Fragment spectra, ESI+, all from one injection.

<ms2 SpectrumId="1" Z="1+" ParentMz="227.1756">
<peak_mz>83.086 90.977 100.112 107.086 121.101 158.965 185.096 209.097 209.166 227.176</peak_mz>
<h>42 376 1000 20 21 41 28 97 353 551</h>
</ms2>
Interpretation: Tentatively 1,8-diazacyclotetradecane-2,7-dione, O=C1CCCCC(=O)NCCCCCCN1 (C12H22N2O2, [M+H]+). Observed at 543 s.
Ranked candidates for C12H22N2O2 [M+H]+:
- 1,8-diazacyclotetradecane-2,7-dione, O=C1CCCCC(=O)NCCCCCCN1 (0.64)
- not listed (0.36)
Peak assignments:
- 83.086: C6H11+
- 100.112: C6H14N+
- 209.166: C12H21N2O+ (loss of H2O)
- 227.176: precursor

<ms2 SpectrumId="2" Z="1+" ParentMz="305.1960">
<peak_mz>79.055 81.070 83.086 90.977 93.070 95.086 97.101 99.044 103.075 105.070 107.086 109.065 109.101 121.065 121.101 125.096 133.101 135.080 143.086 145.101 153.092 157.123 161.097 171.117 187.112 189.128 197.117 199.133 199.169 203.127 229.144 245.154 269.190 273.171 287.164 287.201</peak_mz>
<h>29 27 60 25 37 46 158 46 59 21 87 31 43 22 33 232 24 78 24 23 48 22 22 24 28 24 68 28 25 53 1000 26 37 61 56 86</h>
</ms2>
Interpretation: [M+H]+ of C15H28O6; a weak lead is bis(2-methoxyethyl) nonanedioate, COCCOC(=O)CCCCCCCC(=O)OCCOC or something close to it. Observed at 547 s.
Ranked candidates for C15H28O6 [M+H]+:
- bis(2-methoxyethyl) nonanedioate, COCCOC(=O)CCCCCCCC(=O)OCCOC (0.27)
- COCCOCCOC(=O)CCCCCCCCC(=O)O (in silico) (0.04)
- not listed (0.69)
Peak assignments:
- 83.086: C6H11+
- 95.086: C7H11+
- 97.101: C7H13+
- 99.044: C5H7O2+
- 103.075: C5H11O2+
- 107.086: C8H11+
- 109.101: C8H13+
- 125.096: C8H13O+
- 135.080: C9H11O+
- 153.092: C9H13O2+
- 203.127: C10H19O4+
- 229.144: C12H21O4+ (loss of C3H8O2)

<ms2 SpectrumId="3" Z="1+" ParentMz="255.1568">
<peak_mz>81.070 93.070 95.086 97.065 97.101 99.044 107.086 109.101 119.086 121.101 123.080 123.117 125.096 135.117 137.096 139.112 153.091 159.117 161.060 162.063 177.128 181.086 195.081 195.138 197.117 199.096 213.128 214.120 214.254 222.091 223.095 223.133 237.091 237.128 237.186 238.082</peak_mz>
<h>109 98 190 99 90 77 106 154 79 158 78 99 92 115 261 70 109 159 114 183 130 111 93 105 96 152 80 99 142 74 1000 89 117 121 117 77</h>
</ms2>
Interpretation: Tentative composition C14H23O4+. Observed at 549 s.
Peak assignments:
- 81.070: C6H9+
- 93.070: C7H9+
- 95.086: C7H11+
- 97.065: C6H9O+
- 97.101: C7H13+
- 99.044: C5H7O2+
- 107.086: C8H11+
- 109.101: C8H13+
- 119.086: C9H11+
- 121.101: C9H13+
- 123.080: C8H11O+
- 123.117: C9H15+
- 125.096: C8H13O+
- 135.117: C10H15+
- 137.096: C9H13O+
- 139.112: C9H15O+
- 153.091: C9H13O2+
- 159.117: C12H15+ (loss of C2H8O4)
- 177.128: C12H17O+ (loss of C2H6O3)
- 181.086: C10H13O3+ (loss of C4H10O)
- 195.138: C12H19O2+ (loss of C2H4O2)
- 197.117: C11H17O3+ (loss of C3H6O)
- 199.096: C10H15O4+ (loss of C4H8)
- 223.133: C13H19O3+ (loss of CH4O)

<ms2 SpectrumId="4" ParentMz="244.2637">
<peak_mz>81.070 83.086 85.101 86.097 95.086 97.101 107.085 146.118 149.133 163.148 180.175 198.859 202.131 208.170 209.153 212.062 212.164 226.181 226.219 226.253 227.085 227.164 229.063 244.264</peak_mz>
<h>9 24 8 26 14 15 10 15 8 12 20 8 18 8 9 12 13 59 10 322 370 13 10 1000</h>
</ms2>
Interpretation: Tentative composition C15H34NO+. This spectrum alone may not be enough to confirm it. Observed at 552 s.

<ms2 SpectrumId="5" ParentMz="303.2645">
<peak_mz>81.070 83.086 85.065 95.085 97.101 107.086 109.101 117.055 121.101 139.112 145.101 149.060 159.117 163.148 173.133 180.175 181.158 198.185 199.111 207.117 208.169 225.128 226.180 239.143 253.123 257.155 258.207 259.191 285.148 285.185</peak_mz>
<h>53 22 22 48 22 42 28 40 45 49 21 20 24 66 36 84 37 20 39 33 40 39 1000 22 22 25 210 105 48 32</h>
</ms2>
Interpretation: Tentative composition C16H35N2O3+. Observed at 554 s.
Peak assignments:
- 81.070: C6H9+
- 95.085: C7H11+
- 107.086: C8H11+
- 121.101: C9H13+
- 139.112: C9H15O+
- 163.148: C12H19+
- 208.169: C13H22NO+ (loss of C3H13NO2)
- 226.180: C13H24NO2+ (loss of C3H11NO)
- 258.207: C14H28NO3+ (loss of C2H7N)

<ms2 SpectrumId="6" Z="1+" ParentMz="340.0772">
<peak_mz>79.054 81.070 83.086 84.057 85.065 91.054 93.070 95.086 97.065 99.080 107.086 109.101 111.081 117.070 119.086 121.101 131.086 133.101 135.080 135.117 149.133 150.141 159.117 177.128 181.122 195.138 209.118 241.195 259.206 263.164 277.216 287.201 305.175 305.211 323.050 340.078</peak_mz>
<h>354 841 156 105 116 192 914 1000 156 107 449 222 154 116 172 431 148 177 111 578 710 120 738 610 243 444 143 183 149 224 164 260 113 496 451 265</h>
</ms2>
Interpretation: Precursor loses NH3 to 323.050. By mass alone: 135.117 C10H15+, 135.080 C9H11O+, 133.101 C10H13+, 131.086 C10H11+, 121.101 C9H13+, 119.086 C9H11+, 117.070 C9H9+, 111.081 C7H11O+, 109.101 C8H13+, 107.086 C8H11+, 99.080 C6H11O+, 97.065 C6H9O+, 95.086 C7H11+, 93.070 C7H9+, 91.054 C7H7+, 85.065 C5H9O+, 83.086 C6H11+, 81.070 C6H9+, 79.054 C6H7+. Often a marker: 91.054 (benzyl or tropylium); isomers are possible. Candidate ion formulas, none certain: C16H19ClNO3S+ 0.43. Observed at 555 s.

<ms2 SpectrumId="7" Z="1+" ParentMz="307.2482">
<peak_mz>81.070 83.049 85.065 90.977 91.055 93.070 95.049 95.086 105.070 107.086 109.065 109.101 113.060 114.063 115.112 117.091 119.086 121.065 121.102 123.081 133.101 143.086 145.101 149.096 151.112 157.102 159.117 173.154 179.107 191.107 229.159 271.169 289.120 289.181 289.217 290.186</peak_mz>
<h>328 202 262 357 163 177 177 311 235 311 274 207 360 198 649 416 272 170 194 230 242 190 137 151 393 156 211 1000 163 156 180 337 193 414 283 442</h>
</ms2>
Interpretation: Likely formula C16H34O5 ([M+H]+, ion C16H35O5+). A better scan would help confirm this. Observed at 557 s.
Ranked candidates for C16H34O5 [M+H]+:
- CCCCOCC(C)OCC(C)OCC(C)OCC(C)O (0.08)
- 2-[2-[2-(2-butoxypropoxy)propoxy]propoxy]propan-1-ol, CCCCOC(C)COC(C)COC(C)COC(C)CO (0.03)
- not listed (0.89)
Peak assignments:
- 81.070: C6H9+
- 83.049: C5H7O+
- 85.065: C5H9O+
- 91.055: C7H7+
- 93.070: C7H9+
- 95.049: C6H7O+
- 95.086: C7H11+
- 105.070: C8H9+
- 107.086: C8H11+
- 109.065: C7H9O+
- 109.101: C8H13+
- 113.060: C6H9O2+
- 115.112: C7H15O+
- 117.091: C6H13O2+
- 119.086: C9H11+
- 121.065: C8H9O+
- 121.102: C9H13+
- 123.081: C8H11O+
- 133.101: C10H13+
- 145.101: C11H13+
- 149.096: C10H13O+
- 151.112: C10H15O+
- 159.117: C12H15+
- 173.154: C10H21O2+

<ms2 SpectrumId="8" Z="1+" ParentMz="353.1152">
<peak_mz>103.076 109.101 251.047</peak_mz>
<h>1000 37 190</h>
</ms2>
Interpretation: Likely formula C17H21O6P ([M+H]+, ion C17H22O6P+). Observed at 557 s.
Ranked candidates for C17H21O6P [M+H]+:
- COCCOCCOP(=O)(Oc1ccccc1)Oc1ccccc1 (in silico) (0.18)
- not listed (0.82)
Peak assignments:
- 103.076: C5H11O2+
- 251.047: C12H12O4P+

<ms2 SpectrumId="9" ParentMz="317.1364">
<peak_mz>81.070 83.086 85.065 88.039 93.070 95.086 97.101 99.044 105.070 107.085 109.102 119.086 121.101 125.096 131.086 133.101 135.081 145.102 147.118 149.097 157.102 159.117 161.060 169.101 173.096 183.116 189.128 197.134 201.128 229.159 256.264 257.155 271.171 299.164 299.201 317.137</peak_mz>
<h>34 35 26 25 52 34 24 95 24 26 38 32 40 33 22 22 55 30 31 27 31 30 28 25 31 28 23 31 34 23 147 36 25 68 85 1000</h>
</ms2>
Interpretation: Likely formula C16H22O5 ([M+Na]+, ion C16H22NaO5+). Observed at 560 s.
Peak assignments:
- 81.070: C6H9+
- 83.086: C6H11+
- 85.065: C5H9O+
- 93.070: C7H9+
- 95.086: C7H11+
- 97.101: C7H13+
- 99.044: C5H7O2+
- 105.070: C8H9+
- 107.085: C8H11+
- 109.102: C8H13+
- 119.086: C9H11+
- 121.101: C9H13+
- 125.096: C8H13O+
- 131.086: C10H11+
- 133.101: C10H13+
- 135.081: C9H11O+
- 145.102: C11H13+
- 147.118: C11H15+
- 149.097: C10H13O+
- 157.102: C12H13+
- 159.117: C12H15+
- 161.060: C10H9O2+
- 169.101: C13H13+
- 173.096: C12H13O+
- 183.116: C14H15+
- 189.128: C13H17O+
- 201.128: C14H17O+
- 317.137: precursor

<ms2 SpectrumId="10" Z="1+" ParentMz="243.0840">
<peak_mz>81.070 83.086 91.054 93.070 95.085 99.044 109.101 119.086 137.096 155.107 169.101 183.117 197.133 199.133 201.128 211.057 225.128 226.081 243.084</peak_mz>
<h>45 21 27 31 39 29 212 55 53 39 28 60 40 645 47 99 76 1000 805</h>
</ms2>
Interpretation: Likely formula C15H14OS ([M+H]+, ion C15H15OS+). A better scan would help confirm this. Observed at 561 s.
Ranked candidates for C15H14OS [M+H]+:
- 9,9-dimethylthioxanthene 10-oxide, CC1(C)c2ccccc2S(=O)c2ccccc21 (0.08)
- 2,7-dimethyl-9H-thioxanthene 10-oxide, Cc1ccc2c(c1)Cc1cc(C)ccc1S2=O (0.06)
- 2-ethyl-8-methyldibenzothiophene 5-oxide, CCc1ccc2c(c1)-c1cc(C)ccc1S2=O (0.03)
- 1,2-dimethyl-9H-thioxanthene 10-oxide, Cc1ccc2c(c1C)Cc1ccccc1S2=O (0.03)
- not listed (0.80)
Peak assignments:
- 81.070: C6H9+
- 119.086: C9H11+
- 183.117: C14H15+ (loss of COS)
- 211.057: C14H11S+ (loss of CH4O)
- 226.081: C15H14S+•
- 243.084: precursor

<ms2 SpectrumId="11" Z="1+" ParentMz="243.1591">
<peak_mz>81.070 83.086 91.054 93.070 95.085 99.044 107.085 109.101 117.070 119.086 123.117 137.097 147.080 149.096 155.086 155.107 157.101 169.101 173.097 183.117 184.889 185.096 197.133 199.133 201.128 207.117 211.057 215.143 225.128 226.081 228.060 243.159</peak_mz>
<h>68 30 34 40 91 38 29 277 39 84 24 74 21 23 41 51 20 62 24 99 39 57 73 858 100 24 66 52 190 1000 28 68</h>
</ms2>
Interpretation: Tentative composition C13H23O4+. Observed at 562 s.

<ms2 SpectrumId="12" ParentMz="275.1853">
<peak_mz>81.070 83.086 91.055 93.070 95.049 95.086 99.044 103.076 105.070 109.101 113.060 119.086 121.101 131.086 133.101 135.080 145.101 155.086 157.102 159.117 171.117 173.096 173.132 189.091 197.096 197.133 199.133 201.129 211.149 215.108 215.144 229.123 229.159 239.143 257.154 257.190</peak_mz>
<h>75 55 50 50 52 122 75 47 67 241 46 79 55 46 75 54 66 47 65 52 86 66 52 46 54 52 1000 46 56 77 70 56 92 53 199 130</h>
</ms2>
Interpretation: Likely formula C14H26O5 ([M+H]+, ion C14H27O5+). Observed at 563 s.
Peak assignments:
- 81.070: C6H9+
- 83.086: C6H11+
- 91.055: C7H7+
- 93.070: C7H9+
- 95.049: C6H7O+
- 95.086: C7H11+
- 99.044: C5H7O2+
- 103.076: C5H11O2+
- 105.070: C8H9+
- 109.101: C8H13+
- 113.060: C6H9O2+
- 119.086: C9H11+
- 121.101: C9H13+
- 131.086: C10H11+
- 133.101: C10H13+
- 135.080: C9H11O+
- 145.101: C11H13+
- 157.102: C12H13+
- 159.117: C12H15+
- 171.117: C13H15+
- 173.096: C12H13O+
- 173.132: C13H17+
- 199.133: C11H19O3+ (loss of C3H8O2)

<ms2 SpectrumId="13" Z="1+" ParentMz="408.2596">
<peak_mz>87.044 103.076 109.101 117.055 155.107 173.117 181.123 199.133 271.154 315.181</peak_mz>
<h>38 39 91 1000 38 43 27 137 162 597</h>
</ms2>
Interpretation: Likely formula C19H34O8 ([M+NH4]+, ion C19H38NO8+). Observed at 563 s.
Peak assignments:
- 109.101: C8H13+
- 117.055: C5H9O3+
- 173.117: C9H17O3+
- 199.133: C11H19O3+
- 315.181: C16H27O6+ (loss of C3H11NO2)

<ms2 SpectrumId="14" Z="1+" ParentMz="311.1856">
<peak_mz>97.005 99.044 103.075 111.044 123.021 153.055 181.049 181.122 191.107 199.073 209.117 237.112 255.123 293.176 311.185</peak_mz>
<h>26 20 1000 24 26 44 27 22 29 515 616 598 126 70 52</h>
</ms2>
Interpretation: Likely formula C17H26O5 ([M+H]+, ion C17H27O5+). A better scan would help confirm this. Observed at 563 s.
Peak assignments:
- 103.075: C5H11O2+
- 153.055: C8H9O3+
- 209.117: C12H17O3+
- 237.112: C13H17O4+ (loss of C4H10O)
- 255.123: C13H19O5+ (loss of C4H8)
- 293.176: C17H25O4+ (loss of H2O)
- 311.185: precursor

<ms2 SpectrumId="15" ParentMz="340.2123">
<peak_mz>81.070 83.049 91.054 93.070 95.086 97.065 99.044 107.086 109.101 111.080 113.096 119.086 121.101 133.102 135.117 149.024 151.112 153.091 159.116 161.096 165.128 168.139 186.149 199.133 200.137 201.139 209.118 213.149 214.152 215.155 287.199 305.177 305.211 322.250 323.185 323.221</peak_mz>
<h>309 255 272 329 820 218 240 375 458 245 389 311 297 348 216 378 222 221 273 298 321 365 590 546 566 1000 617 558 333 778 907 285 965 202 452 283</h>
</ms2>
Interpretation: Ion formula C18H30NO5+; adduct and structure open. A better scan would help confirm this. Observed at 565 s.
Peak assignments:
- 81.070: C6H9+
- 83.049: C5H7O+
- 91.054: C7H7+
- 93.070: C7H9+
- 95.086: C7H11+
- 97.065: C6H9O+
- 99.044: C5H7O2+
- 107.086: C8H11+
- 109.101: C8H13+
- 111.080: C7H11O+
- 113.096: C7H13O+
- 119.086: C9H11+
- 121.101: C9H13+
- 133.102: C10H13+
- 135.117: C10H15+
- 149.024: C8H5O3+
- 151.112: C10H15O+
- 153.091: C9H13O2+
- 159.116: C12H15+
- 161.096: C11H13O+
- 165.128: C11H17O+
- 168.139: C10H18NO+
- 186.149: C10H20NO2+
- 199.133: C11H19O3+
- 209.118: C12H17O3+
- 213.149: C12H21O3+

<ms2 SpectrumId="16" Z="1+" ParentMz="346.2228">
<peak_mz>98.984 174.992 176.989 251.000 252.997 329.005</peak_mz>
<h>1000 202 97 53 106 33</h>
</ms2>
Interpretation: Ion formula C17H32NO6+; adduct and structure open. A better scan would help confirm this. Much of the strong signal is not assigned to this ion. Observed at 565 s.

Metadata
Source given for the study: environmental samples
Acquired on: Q Exactive
Material: reef water dissolved organic matter
Setting: coral reef
Dataset: Moorea2021 Diel PearlJam Recharge
